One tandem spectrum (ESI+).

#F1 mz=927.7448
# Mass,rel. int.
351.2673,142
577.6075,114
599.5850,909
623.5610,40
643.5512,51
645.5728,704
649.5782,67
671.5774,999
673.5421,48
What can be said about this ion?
Ion formula C59H100NaO6+; adduct and structure open. This scan alone may not settle the call. tR 27.6 min.

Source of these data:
Species: Homo sapiens
Acquired on: LTQ Orbitrap Velos
Sample metadata: strain: HEK293T; time: 48 h; material: cells; treatment: viral protein M plasmid
Study: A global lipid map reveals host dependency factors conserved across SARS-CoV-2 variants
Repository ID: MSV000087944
